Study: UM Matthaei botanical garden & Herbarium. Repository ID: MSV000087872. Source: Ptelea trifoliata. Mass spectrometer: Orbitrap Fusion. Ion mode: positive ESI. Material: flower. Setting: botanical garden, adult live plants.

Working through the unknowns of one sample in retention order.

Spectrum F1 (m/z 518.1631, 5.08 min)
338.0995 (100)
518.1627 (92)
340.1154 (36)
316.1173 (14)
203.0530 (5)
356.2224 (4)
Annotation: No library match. Candidate ion formulas, none certain: C23H29NNaO11+, score 0.50; C29H28NO6S+, score 0.14. If right, neutral C23H29NO11, [M+Na]+. Assuming C23H29NNaO11+: main product ions: 340.1154 C17H19NNaO5+, 338.0995 C17H17NNaO5+, 316.1173 C17H18NO5+, 203.0530 C6H12NaO6+. Neutral losses: C6H12O6 to 338.0995.

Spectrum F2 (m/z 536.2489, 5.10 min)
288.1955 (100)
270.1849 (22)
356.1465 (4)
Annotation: Best ion formula, uncertain: C27H38NO10+.
Assigned peaks: 270.1849 C18H24NO+; 288.1955 C18H26NO2+

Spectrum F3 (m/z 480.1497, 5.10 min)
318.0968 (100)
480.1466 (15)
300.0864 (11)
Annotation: Best ion formula, uncertain: C22H26NO11+.
Assigned peaks: 300.0864 C16H14NO5+; 318.0968 C16H16NO6+; 480.1466 precursor

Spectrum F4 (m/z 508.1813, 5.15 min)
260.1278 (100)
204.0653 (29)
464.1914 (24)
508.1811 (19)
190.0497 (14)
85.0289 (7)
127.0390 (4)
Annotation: Likely formula C24H29NO11 ([M+H]+, ion C24H30NO11+). Likely class: Quinolines and derivatives. A better scan would help confirm this.
Assigned peaks: 85.0289 C4H5O2+; 127.0390 C6H7O3+; 190.0497 C10H8NO3+; 204.0653 C11H10NO3+; 260.1278 C15H18NO3+; 464.1914 C23H30NO9+ (CO2 lost); 508.1811 precursor
Candidates for C24H29NO11 [M+H]+, with the chance of each: COc1c2c(nc3ccccc13)OC(C(C)(C)OC1OC(COC(=O)CC(=O)O)C(O)C(O)C1O)C2 (in silico) 0.08; COc1c2c(nc3ccccc13)OC(C)(C)C(OC1OC(COC(=O)CC(=O)O)C(O)C(O)C1O)C2 (in silico) 0.06; none of these 0.86

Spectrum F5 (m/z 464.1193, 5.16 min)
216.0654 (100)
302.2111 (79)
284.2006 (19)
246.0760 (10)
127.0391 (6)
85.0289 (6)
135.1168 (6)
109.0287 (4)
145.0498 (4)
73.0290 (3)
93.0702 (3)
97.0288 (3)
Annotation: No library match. No confident formula. By mass alone: 135.1168 C10H15+, 127.0391 C6H7O3+, 85.0289 C4H5O2+.

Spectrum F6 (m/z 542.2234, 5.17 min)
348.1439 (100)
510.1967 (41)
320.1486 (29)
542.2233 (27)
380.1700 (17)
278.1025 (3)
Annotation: Likely formula C25H35NO12 ([M+H]+, ion C25H36NO12+).
Assigned peaks: 320.1486 C17H22NO5+; 348.1439 C18H22NO6+; 380.1700 C19H26NO7+; 510.1967 C24H32NO11+ (CH4O lost); 542.2233 precursor

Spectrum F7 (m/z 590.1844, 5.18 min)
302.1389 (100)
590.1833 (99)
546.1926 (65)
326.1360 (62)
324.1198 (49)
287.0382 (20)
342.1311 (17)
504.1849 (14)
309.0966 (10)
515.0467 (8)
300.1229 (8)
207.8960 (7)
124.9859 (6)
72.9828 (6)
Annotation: Likely formula C26H33NO13 ([M+Na]+, ion C26H33NNaO13+). This ion alone may not settle the call.
Assigned peaks: 287.0382 C9H12NaO9+; 300.1229 C17H18NO4+; 302.1389 C17H20NO4+; 309.0966 C15H17O7+; 324.1198 C17H19NNaO4+; 326.1360 C17H21NNaO4+; 342.1311 C17H21NNaO5+; 504.1849 C23H31NNaO10+ (C3H2O3 lost); 546.1926 C25H33NNaO11+ (CO2 lost); 590.1833 precursor

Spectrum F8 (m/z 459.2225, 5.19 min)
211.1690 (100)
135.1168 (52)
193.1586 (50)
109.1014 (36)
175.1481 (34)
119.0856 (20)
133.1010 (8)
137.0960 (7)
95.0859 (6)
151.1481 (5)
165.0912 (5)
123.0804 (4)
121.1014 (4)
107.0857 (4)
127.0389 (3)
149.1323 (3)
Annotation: Tentatively CC1=CC(=O)CC(C)(C)C1CCC(C)OC1OC(COC(=O)CC(=O)O)C(O)C(O)C1O or a related isomer (C22H34O10, [M+H]+). Likely class: Fatty Acyls.
Assigned peaks: 95.0859 C7H11+; 109.1014 C8H13+; 119.0856 C9H11+; 123.0804 C8H11O+; 133.1010 C10H13+; 135.1168 C10H15+; 137.0960 C9H13O+; 151.1481 C11H19+; 165.0912 C10H13O2+; 175.1481 C13H19+; 193.1586 C13H21O+; 211.1690 C13H23O2+
Candidates for C22H34O10 [M+H]+, with the chance of each: CC1=CC(=O)CC(C)(C)C1CCC(C)OC1OC(COC(=O)CC(=O)O)C(O)C(O)C1O 0.70; none of these 0.30

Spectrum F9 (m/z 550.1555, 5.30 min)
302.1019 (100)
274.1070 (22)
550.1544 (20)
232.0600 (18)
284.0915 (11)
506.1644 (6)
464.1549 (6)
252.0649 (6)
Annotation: Best ion formula, uncertain: C25H28NO13+.
Assigned peaks: 232.0600 C12H10NO4+; 252.0649 C15H10NO3+; 274.1070 C15H16NO4+; 284.0915 C16H14NO4+; 302.1019 C16H16NO5+; 464.1549 C22H26NO10+ (C3H2O3 lost); 506.1644 C24H28NO11+ (CO2 lost); 550.1544 precursor

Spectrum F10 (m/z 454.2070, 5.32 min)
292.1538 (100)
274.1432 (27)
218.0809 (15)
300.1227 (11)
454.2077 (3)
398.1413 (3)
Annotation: Best ion formula, uncertain: C22H32NO9+.
Assigned peaks: 218.0809 C12H12NO3+; 274.1432 C16H20NO3+; 292.1538 C16H22NO4+; 454.2077 precursor

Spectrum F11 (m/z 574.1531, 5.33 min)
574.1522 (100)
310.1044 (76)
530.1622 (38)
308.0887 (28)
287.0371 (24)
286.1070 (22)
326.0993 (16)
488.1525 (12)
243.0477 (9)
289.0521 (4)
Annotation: Likely formula C25H29NO13 ([M+Na]+, ion C25H29NNaO13+). This ion alone may not settle the call.
Assigned peaks: 243.0477 C8H12NaO7+; 286.1070 C16H16NO4+; 287.0371 C9H12NaO9+; 308.0887 C16H15NNaO4+; 310.1044 C16H17NNaO4+; 326.0993 C16H17NNaO5+; 488.1525 C22H27NNaO10+ (C3H2O3 lost); 530.1622 C24H29NNaO11+ (CO2 lost); 574.1522 precursor

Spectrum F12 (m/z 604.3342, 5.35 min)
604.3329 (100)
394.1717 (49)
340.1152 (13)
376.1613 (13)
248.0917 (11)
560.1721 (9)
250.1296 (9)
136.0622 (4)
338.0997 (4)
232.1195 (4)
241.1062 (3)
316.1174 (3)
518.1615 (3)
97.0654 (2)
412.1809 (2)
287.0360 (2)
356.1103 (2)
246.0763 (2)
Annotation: Best ion formula, uncertain: C29H50NO12+. This ion alone may not settle the call.
Assigned peaks: 97.0654 C6H9O+; 241.1062 C12H17O5+; 248.0917 C13H14NO4+; 250.1296 C10H20NO6+; 316.1174 C17H18NO5+; 340.1152 C16H20O8+•; 376.1613 C16H26NO9+; 394.1717 C16H28NO10+; 412.1809 C16H30NO11+; 604.3329 precursor

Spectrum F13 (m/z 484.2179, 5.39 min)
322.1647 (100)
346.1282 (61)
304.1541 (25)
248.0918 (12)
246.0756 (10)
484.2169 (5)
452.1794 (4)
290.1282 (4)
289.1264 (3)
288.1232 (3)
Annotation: Best ion formula, uncertain: C23H34NO10+.
Assigned peaks: 246.0756 C13H12NO4+; 248.0918 C13H14NO4+; 304.1541 C17H22NO4+; 322.1647 C17H24NO5+; 484.2169 precursor

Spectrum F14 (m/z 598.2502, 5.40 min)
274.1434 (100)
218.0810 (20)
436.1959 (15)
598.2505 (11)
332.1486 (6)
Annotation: Best ion formula, uncertain: C28H40NO13+.
Assigned peaks: 218.0810 C12H12NO3+; 274.1434 C16H20NO3+; 332.1486 C18H22NO5+; 436.1959 C22H30NO8+; 598.2505 precursor

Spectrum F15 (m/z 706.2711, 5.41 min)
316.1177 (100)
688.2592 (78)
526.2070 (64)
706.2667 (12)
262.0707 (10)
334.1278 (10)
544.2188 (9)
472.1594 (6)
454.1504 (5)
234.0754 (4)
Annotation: Likely formula C34H43NO15 ([M+H]+, ion C34H44NO15+). A better scan would help confirm this.
Assigned peaks: 262.0707 C13H12NO5+; 316.1177 C17H18NO5+; 334.1278 C17H20NO6+; 454.1504 C24H24NO8+; 472.1594 C24H26NO9+; 526.2070 C28H32NO9+; 544.2188 C28H34NO10+; 688.2592 C34H42NO14+ (H2O lost); 706.2667 precursor

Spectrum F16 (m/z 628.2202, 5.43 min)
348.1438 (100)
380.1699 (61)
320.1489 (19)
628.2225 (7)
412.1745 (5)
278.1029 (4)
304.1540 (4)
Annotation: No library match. Candidate ion formulas, none certain: C32H38NO10S+, score 0.21; C35H34NO10+, score 0.08.

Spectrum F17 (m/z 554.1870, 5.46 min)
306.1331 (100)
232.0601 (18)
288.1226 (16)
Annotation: Likely formula C25H31NO13 ([M+H]+, ion C25H32NO13+).
Assigned peaks: 232.0601 C12H10NO4+; 288.1226 C16H18NO4+; 306.1331 C16H20NO5+

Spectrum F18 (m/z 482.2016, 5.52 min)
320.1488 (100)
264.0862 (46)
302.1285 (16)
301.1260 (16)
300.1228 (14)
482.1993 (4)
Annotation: Likely formula C23H31NO10 ([M+H]+, ion C23H32NO10+). A better scan would help confirm this.
Assigned peaks: 264.0862 C13H14NO5+; 300.1228 C17H18NO4+; 320.1488 C17H22NO5+; 482.1993 precursor

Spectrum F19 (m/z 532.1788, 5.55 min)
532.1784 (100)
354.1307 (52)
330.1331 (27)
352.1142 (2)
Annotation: Best ion formula, uncertain: C24H31NNaO11+. This ion alone may not settle the call.
Assigned peaks: 330.1331 C18H20NO5+; 352.1142 C18H19NNaO5+; 354.1307 C18H21NNaO5+; 532.1784 precursor

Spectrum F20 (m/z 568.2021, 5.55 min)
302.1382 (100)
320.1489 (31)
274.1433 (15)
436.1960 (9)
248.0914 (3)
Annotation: Likely formula C26H33NO13 ([M+H]+, ion C26H34NO13+).
Assigned peaks: 274.1433 C16H20NO3+; 302.1382 C17H20NO4+; 320.1489 C17H22NO5+; 436.1960 C22H30NO8+

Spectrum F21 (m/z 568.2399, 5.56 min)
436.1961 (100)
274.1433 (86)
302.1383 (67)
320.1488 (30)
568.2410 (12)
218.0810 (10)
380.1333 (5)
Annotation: Best ion formula, uncertain: C27H38NO12+.
Assigned peaks: 218.0810 C12H12NO3+; 274.1433 C16H20NO3+; 302.1383 C17H20NO4+; 320.1488 C17H22NO5+; 380.1333 C18H22NO8+; 436.1961 C22H30NO8+; 568.2410 precursor

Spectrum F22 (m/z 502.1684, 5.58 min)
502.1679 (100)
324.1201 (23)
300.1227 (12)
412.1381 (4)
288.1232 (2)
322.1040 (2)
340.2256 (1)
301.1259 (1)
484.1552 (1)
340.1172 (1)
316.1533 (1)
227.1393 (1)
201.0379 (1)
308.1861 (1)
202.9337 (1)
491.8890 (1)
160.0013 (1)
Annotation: Likely formula C23H29NO10 ([M+Na]+, ion C23H29NNaO10+).
Assigned peaks: 288.1232 C16H18NO4+; 300.1227 C17H18NO4+; 322.1040 C17H17NNaO4+; 324.1201 C17H19NNaO4+; 502.1679 precursor

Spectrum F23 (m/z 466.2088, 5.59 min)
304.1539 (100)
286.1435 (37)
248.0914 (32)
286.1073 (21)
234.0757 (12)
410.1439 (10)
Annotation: Best ion formula, uncertain: C23H32NO9+. A better scan would help confirm this.
Assigned peaks: 234.0757 C12H12NO4+; 248.0914 C13H14NO4+; 286.1073 C16H16NO4+; 286.1435 C17H20NO3+; 304.1539 C17H22NO4+; 410.1439 C19H24NO9+ (C4H8 lost)

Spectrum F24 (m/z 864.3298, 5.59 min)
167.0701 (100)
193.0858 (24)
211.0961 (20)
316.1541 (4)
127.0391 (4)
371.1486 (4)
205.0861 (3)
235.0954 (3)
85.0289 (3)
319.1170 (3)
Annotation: Likely formula C41H50O19 ([M+NH4]+, ion C41H54NO19+).
Assigned peaks: 167.0701 C9H11O3+; 193.0858 C11H13O3+; 211.0961 C11H15O4+; 316.1541 C18H22NO4+

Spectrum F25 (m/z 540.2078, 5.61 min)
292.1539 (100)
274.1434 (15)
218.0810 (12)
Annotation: The ion is C25H34NO12+.
Assigned peaks: 218.0810 C12H12NO3+; 274.1434 C16H20NO3+; 292.1539 C16H22NO4+
